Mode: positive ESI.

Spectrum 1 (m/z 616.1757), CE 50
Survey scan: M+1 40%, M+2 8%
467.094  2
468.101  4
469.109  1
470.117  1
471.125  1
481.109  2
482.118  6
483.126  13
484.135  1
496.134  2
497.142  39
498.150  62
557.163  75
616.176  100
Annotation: Ranked ion formulas (unconfirmed): C24H36NNaO14P+ (score 0.35, explains 100%). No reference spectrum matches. tR 2.0 min.

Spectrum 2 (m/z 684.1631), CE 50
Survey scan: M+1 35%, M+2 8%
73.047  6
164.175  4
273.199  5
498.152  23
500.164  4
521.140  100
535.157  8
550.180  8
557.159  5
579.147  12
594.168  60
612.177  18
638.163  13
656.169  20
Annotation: Neutral losses: CO to 656.169. Ranked ion formulas (unconfirmed): C24H35N3O18P+ (score 0.10, explains 81%). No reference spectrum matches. tR 2.0 min.

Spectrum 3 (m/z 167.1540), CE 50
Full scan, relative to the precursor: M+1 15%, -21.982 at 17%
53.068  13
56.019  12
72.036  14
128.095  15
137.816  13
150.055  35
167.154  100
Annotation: Tentative composition C10H19N2+. Another ion of the same compound would help confirm this. Some main peaks are unassigned, so the spectrum may be mixed. tR 2.0 min.

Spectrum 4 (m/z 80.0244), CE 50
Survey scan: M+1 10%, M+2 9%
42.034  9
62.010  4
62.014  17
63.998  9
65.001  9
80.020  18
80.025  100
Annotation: Ion formula C2H7OS+; adduct and structure open. The selected precursor is its M+1 isotope peak. tR 2.0 min.

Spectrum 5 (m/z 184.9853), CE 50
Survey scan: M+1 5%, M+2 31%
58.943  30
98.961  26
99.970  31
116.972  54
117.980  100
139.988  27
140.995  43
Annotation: Reads as inorganic or metal-containing ion. (p = 0.80). tR 2.0 min.

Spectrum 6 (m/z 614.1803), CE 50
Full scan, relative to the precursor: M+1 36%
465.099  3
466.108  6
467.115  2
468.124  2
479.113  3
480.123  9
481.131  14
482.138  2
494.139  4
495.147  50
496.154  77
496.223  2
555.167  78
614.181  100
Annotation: Formula: undetermined. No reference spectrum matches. tR 2.0 min.

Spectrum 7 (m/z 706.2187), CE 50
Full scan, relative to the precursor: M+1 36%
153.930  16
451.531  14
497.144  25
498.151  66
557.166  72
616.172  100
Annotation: Ranked ion formulas (unconfirmed): C29H40NO19+ (score 0.61, explains 80%). Top candidate: [M+NH4]+ of C29H36O19. If C29H40NO19+: main product ions: 616.172 C22H34NO19+, 557.166 C28H29O12+, 497.144 C26H25O10+. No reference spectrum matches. tR 2.0 min.

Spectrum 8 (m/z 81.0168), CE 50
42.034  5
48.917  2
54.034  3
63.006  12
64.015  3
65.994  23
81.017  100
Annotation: Neutral losses: H2O to 63.006. Formula: undetermined. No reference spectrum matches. tR 2.0 min.

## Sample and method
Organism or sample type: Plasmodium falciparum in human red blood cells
Mass spectrometer: Thermo Orbitrap Exploris 240
Health: infected
Time: 8 h
Material: red blood cells
Strain: PfD7-GFP
Dose: 41 µM
Sample: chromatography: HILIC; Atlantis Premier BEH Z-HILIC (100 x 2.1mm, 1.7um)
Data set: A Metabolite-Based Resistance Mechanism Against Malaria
